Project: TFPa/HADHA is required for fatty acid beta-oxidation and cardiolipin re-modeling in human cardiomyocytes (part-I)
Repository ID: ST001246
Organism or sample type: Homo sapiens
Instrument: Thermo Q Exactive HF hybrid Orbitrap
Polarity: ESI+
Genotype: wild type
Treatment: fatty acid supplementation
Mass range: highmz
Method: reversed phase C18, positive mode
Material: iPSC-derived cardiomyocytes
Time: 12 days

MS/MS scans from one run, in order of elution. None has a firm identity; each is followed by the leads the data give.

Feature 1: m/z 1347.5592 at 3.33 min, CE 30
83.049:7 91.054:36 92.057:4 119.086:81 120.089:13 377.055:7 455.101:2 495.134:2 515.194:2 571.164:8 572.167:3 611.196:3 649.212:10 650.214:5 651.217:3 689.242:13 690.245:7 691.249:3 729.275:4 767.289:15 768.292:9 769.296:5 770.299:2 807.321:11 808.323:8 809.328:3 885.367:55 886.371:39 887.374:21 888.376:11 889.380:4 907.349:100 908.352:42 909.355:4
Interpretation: By mass alone: 119.086 C9H11+, 91.054 C7H7+, 83.049 C5H7O+. Often a marker: 91.054 (benzyl or tropylium); isomers are possible. No confident formula. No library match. The spectrum may be mixed.

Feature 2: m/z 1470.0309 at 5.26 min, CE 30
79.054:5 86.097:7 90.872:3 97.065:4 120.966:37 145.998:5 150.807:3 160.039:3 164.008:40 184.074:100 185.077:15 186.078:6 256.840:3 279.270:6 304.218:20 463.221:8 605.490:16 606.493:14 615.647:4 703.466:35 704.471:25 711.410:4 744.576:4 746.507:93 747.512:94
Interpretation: By mass alone: 86.097 C5H12N+, 79.054 C6H7+. No confident formula. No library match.

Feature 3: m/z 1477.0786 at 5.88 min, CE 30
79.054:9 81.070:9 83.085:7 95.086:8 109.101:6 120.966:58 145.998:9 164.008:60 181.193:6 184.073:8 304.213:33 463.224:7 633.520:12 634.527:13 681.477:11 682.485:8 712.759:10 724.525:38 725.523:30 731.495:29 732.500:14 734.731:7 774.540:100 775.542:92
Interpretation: By mass alone: 109.101 C8H13+, 95.086 C7H11+, 83.085 C6H11+, 81.070 C6H9+, 79.054 C6H7+. No confident formula. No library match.

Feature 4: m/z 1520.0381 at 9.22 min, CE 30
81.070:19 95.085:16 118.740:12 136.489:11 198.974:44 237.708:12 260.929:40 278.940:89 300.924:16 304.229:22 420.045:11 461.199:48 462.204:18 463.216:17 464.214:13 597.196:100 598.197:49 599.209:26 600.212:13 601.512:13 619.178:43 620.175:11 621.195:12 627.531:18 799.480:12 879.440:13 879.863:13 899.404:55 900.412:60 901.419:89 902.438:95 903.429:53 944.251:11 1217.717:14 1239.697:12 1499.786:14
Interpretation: Tentative composition C85H150NO17P2+. What was isolated is the M+1 isotope of that ion. The spectrum may be mixed.

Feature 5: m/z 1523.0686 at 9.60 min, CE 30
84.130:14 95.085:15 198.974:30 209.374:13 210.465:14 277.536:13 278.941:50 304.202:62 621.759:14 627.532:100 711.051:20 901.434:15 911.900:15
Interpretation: Tentative composition C85H154NO17P2+. Some main peaks are unassigned, so the spectrum may be mixed.

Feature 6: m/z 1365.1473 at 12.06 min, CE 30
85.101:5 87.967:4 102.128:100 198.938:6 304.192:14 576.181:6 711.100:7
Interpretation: By mass alone: 102.128 C6H16N+, 85.101 C6H13+. No confident formula. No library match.
